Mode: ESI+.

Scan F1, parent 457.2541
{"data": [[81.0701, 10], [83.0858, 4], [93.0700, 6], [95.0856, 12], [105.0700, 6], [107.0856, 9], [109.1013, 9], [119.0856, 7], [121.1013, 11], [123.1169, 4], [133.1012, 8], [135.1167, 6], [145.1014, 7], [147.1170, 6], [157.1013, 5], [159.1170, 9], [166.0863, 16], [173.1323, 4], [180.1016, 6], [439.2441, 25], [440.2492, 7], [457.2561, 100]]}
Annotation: Likely formula C25H38O6 ([M+Na]+, ion C25H38NaO6+). This scan alone may not settle the call. Confidence 0.91. RT = 216 s.
Peak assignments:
  m/z 81.0701 C6H9+
  m/z 83.0858 C6H11+
  m/z 93.0700 C7H9+
  m/z 95.0856 C7H11+
  m/z 105.0700 C8H9+
  m/z 107.0856 C8H11+
  m/z 109.1013 C8H13+
  m/z 119.0856 C9H11+
  m/z 123.1169 C9H15+
  m/z 133.1012 C10H13+
  m/z 135.1167 C10H15+
  m/z 145.1014 C11H13+
  m/z 147.1170 C11H15+
  m/z 157.1013 C12H13+
  m/z 159.1170 C12H15+
  m/z 173.1323 C13H17+
  m/z 439.2441 C25H36NaO5+
  m/z 457.2561 C25H38NaO6+ precursor

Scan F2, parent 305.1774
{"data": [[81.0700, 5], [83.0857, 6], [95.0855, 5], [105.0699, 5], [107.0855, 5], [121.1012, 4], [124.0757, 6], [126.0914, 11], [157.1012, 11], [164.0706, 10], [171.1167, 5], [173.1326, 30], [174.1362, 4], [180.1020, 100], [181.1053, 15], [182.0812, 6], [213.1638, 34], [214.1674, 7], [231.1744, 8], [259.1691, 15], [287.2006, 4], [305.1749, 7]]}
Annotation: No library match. No formula scored well. Fragments with one fitting formula: 173.1326 C13H17+, 171.1167 C13H15+, 157.1012 C12H13+, 105.0699 C8H9+, 95.0855 C7H11+, 83.0857 C6H11+. RT = 218 s

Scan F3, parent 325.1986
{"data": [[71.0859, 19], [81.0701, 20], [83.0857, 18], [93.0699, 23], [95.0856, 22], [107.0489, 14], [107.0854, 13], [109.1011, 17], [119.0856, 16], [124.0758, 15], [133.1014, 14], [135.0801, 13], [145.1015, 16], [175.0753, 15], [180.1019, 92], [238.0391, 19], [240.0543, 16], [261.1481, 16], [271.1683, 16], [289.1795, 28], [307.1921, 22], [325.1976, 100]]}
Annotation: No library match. No formula scored well. Losses from the precursor: 3 H2O to 271.1683. Fragments with one fitting formula: 145.1015 C11H13+, 133.1014 C10H13+, 119.0856 C9H11+, 109.1011 C8H13+, 107.0854 C8H11+, 95.0856 C7H11+, 93.0699 C7H9+, 83.0857 C6H11+, 81.0701 C6H9+, 71.0859 C5H11+. RT = 218 s

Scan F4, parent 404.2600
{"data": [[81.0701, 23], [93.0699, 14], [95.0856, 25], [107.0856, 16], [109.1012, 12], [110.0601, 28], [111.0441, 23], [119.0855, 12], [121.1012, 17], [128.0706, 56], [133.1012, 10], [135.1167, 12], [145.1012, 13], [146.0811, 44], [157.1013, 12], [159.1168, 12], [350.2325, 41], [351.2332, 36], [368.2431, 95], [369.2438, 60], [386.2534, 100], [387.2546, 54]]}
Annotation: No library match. No formula scored well. Fragments with one fitting formula: 159.1168 C12H15+, 157.1013 C12H13+, 146.0811 C6H12NO3+, 145.1012 C11H13+, 135.1167 C10H15+, 133.1012 C10H13+, 119.0855 C9H11+, 109.1012 C8H13+, 107.0856 C8H11+, 95.0856 C7H11+, 93.0699 C7H9+, 81.0701 C6H9+. RT = 219 s

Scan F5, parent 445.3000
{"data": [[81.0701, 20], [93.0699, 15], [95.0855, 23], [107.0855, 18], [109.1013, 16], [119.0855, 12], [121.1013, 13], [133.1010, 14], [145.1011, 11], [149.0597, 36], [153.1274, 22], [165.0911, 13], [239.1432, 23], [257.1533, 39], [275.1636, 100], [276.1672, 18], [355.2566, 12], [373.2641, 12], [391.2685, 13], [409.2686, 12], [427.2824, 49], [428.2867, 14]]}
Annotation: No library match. No formula scored well. Losses from the precursor: 3 H2O to 391.2685. Fragments with one fitting formula: 145.1011 C11H13+, 133.1010 C10H13+, 119.0855 C9H11+, 109.1013 C8H13+, 107.0855 C8H11+, 95.0855 C7H11+, 93.0699 C7H9+, 81.0701 C6H9+. RT = 219 s

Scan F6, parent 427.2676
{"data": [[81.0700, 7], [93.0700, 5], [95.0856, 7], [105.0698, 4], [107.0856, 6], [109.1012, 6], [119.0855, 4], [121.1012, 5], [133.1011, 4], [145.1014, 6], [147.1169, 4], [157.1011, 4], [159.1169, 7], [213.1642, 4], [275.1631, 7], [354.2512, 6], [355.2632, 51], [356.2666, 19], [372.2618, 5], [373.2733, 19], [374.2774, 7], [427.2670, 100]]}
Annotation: Composition C21H40NaO7+; not identified further. This ion alone may not settle the call. RT = 219 s

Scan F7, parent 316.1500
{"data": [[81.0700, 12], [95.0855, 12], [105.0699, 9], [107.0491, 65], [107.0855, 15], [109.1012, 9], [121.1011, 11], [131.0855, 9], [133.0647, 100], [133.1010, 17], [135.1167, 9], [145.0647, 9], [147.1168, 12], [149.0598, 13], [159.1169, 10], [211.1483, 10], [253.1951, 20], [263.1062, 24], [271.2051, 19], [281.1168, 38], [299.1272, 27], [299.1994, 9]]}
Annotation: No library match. No formula scored well. Fragments with one fitting formula: 159.1169 C12H15+, 147.1168 C11H15+, 135.1167 C10H15+, 133.1010 C10H13+, 131.0855 C10H11+, 109.1012 C8H13+, 107.0855 C8H11+, 105.0699 C8H9+, 95.0855 C7H11+, 81.0700 C6H9+. RT = 220 s

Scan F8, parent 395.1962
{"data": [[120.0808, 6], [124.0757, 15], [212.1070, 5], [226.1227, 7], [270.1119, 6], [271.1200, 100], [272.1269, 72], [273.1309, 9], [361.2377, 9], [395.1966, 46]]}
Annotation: Ion formula probably C23H27N2O4+. This scan alone may not settle the call. Confidence 0.79. RT = 220 s.
Peak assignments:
  m/z 120.0808 C8H10N+
  m/z 124.0757 C7H10NO+
  m/z 212.1070 C14H14NO+
  m/z 226.1227 C15H16NO+
  m/z 270.1119 C16H16NO3+
  m/z 271.1200 C16H17NO3+•
  m/z 272.1269 C16H18NO3+
  m/z 395.1966 C23H27N2O4+ precursor

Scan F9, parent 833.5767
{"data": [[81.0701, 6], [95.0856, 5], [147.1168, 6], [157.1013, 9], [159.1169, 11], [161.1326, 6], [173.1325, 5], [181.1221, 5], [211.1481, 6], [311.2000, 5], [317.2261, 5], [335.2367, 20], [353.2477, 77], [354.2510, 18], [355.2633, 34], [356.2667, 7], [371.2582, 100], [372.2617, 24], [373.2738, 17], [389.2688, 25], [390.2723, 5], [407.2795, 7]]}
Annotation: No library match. No formula scored well. Fragments with one fitting formula: 173.1325 C13H17+, 161.1326 C12H17+, 159.1169 C12H15+, 157.1013 C12H13+, 147.1168 C11H15+, 81.0701 C6H9+. RT = 221 s

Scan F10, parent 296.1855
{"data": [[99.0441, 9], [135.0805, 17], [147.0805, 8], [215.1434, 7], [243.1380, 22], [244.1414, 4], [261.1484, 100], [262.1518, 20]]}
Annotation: Ion formula probably C16H26NO4+. Confidence 0.52. RT = 222 s.
Peak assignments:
  m/z 99.0441 C5H7O2+
  m/z 135.0805 C9H11O+
  m/z 147.0805 C10H11O+
  m/z 215.1434 C15H19O+
  m/z 243.1380 C16H19O2+
  m/z 261.1484 C16H21O3+

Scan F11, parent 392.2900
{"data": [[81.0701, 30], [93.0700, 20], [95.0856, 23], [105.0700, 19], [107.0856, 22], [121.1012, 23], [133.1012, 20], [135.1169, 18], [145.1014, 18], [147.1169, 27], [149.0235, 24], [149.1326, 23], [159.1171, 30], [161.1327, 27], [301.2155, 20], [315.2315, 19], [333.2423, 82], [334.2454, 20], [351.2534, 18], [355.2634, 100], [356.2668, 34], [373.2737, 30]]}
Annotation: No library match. No formula scored well. Fragments with one fitting formula: 161.1327 C12H17+, 159.1171 C12H15+, 149.1326 C11H17+, 147.1169 C11H15+, 145.1014 C11H13+, 135.1169 C10H15+, 133.1012 C10H13+, 107.0856 C8H11+, 105.0700 C8H9+, 95.0856 C7H11+, 93.0700 C7H9+, 81.0701 C6H9+. RT = 223 s

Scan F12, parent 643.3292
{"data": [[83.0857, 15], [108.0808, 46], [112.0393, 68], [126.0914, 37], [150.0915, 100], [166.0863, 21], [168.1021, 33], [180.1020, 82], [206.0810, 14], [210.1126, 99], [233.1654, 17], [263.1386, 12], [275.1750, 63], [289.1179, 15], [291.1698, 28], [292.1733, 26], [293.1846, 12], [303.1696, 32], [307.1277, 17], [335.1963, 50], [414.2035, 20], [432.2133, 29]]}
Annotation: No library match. No formula scored well. Fragments with one fitting formula: 112.0393 C5H6NO2+, 108.0808 C7H10N+, 83.0857 C6H11+. RT = 223 s

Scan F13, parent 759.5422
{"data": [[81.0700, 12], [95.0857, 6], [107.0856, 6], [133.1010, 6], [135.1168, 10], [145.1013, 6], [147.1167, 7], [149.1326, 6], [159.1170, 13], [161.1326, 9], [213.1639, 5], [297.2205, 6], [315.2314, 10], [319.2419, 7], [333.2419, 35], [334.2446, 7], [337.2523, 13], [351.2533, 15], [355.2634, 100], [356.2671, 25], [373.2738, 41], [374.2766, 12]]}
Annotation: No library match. No formula scored well. Fragments with one fitting formula: 161.1326 C12H17+, 159.1170 C12H15+, 149.1326 C11H17+, 147.1167 C11H15+, 145.1013 C11H13+, 135.1168 C10H15+, 133.1010 C10H13+, 107.0856 C8H11+, 95.0857 C7H11+, 81.0700 C6H9+. RT = 224 s

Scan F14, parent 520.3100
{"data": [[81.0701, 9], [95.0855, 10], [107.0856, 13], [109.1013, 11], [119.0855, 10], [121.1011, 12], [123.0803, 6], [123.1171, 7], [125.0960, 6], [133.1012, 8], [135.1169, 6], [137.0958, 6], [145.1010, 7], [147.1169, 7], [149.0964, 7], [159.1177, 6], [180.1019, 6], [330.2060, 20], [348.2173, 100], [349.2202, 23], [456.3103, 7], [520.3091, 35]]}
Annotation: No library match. Candidate ion formulas, none certain: C29H46NO5S+ 0.26. Fragments with one fitting formula: 159.1177 C12H15+, 147.1169 C11H15+, 145.1010 C11H13+, 135.1169 C10H15+, 133.1012 C10H13+, 123.1171 C9H15+, 119.0855 C9H11+, 109.1013 C8H13+, 107.0856 C8H11+, 95.0855 C7H11+, 81.0701 C6H9+. RT = 224 s

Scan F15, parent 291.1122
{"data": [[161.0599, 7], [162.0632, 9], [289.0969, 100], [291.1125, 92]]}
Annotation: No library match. Candidate ion formulas, none certain: C10H19N4O4S+ 0.09. RT = 225 s

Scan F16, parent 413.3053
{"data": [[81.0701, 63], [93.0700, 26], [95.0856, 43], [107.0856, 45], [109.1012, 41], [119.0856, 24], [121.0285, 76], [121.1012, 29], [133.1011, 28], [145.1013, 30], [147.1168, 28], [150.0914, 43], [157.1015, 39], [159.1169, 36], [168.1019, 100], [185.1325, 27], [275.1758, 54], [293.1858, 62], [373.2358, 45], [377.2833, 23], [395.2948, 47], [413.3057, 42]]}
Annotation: Ion formula probably C27H41O3+. Possibly formed in the source. Confidence 0.82. RT = 226 s.
Peak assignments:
  m/z 81.0701 C6H9+
  m/z 93.0700 C7H9+
  m/z 95.0856 C7H11+
  m/z 107.0856 C8H11+
  m/z 109.1012 C8H13+
  m/z 119.0856 C9H11+
  m/z 121.0285 C7H5O2+
  m/z 133.1011 C10H13+
  m/z 145.1013 C11H13+
  m/z 147.1168 C11H15+
  m/z 157.1015 C12H13+
  m/z 159.1169 C12H15+
  m/z 185.1325 C14H17+
  m/z 377.2833 C27H37O+
  m/z 395.2948 C27H39O2+
  m/z 413.3057 C27H41O3+ precursor

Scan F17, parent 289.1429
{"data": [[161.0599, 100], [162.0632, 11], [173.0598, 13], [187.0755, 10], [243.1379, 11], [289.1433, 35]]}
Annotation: Tentatively CC1(C(=O)O)CCCC2(C)c3ccc(O)cc3C(=O)CC12 (C17H20O4, [M+H]+). Likely class: Prenol lipids. Confidence 0.66. RT = 226 s.
Structure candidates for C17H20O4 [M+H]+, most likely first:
  0.66 CC1(C(=O)O)CCCC2(C)c3ccc(O)cc3C(=O)CC12
  0.03 CC1(C(=O)O)CCCC2(C)c3cc(O)ccc3C(=O)CC12 (in silico)
  0.31 something else
Peak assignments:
  m/z 161.0599 C10H9O2+
  m/z 173.0598 C11H9O2+
  m/z 187.0755 C12H11O2+
  m/z 243.1379 C16H19O2+
  m/z 289.1433 C17H21O4+ precursor

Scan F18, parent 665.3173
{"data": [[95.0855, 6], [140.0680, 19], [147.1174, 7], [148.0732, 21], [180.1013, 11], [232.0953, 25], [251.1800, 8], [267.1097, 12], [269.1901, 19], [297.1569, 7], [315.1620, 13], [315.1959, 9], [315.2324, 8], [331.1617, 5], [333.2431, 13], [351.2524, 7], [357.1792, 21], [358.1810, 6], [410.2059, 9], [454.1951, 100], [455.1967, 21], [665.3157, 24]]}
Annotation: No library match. No formula scored well. Fragments with one fitting formula: 147.1174 C11H15+, 95.0855 C7H11+. RT = 226 s

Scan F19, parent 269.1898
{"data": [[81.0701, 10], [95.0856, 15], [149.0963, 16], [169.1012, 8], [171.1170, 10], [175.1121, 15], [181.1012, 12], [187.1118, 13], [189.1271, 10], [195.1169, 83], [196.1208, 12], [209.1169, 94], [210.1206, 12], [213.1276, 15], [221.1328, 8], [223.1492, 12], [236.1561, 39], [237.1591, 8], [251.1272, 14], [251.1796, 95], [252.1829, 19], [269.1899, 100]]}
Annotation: Ion formula probably C19H25O+. Confidence 0.54. RT = 227 s.
Peak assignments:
  m/z 81.0701 C6H9+
  m/z 95.0856 C7H11+
  m/z 149.0963 C10H13O+
  m/z 169.1012 C13H13+
  m/z 171.1170 C13H15+
  m/z 175.1121 C12H15O+
  m/z 181.1012 C14H13+
  m/z 187.1118 C13H15O+
  m/z 189.1271 C13H17O+
  m/z 195.1169 C15H15+
  m/z 213.1276 C15H17O+
  m/z 221.1328 C17H17+
  m/z 223.1492 C17H19+
  m/z 236.1561 C18H20+•
  m/z 251.1796 C19H23+
  m/z 269.1899 C19H25O+ precursor

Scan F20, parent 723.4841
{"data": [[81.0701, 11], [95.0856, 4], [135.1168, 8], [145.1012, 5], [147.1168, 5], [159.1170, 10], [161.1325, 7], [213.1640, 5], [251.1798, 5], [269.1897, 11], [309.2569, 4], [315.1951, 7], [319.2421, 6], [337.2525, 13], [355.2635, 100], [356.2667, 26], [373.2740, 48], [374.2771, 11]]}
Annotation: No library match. No formula scored well. Fragments with one fitting formula: 161.1325 C12H17+, 159.1170 C12H15+, 147.1168 C11H15+, 135.1168 C10H15+, 81.0701 C6H9+. RT = 227 s

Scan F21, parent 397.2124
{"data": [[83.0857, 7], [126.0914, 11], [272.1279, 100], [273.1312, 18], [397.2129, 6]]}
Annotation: Ion formula probably C23H29N2O4+. Confidence 0.67. RT = 228 s.
Peak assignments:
  m/z 83.0857 C6H11+
  m/z 126.0914 C7H12NO+
  m/z 272.1279 C16H18NO3+
  m/z 397.2129 C23H29N2O4+ precursor

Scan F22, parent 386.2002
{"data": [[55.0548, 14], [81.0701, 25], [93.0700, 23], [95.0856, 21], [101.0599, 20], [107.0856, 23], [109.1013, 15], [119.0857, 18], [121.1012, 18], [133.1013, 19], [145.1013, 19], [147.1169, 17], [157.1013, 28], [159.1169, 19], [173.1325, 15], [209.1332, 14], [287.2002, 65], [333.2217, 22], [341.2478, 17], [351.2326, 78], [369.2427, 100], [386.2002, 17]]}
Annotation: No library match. No formula scored well. Fragments with one fitting formula: 173.1325 C13H17+, 159.1169 C12H15+, 157.1013 C12H13+, 147.1169 C11H15+, 145.1013 C11H13+, 133.1013 C10H13+, 119.0857 C9H11+, 109.1013 C8H13+, 107.0856 C8H11+, 95.0856 C7H11+, 93.0700 C7H9+, 81.0701 C6H9+, 55.0548 C4H7+. RT = 228 s

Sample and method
Organism: Rattus norvegicus
MS platform: Q Exactive
Preparation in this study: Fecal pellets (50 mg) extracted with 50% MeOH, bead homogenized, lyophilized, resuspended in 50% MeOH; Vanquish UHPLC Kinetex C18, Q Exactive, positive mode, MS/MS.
Material: feces
Study: ONR RatStudy
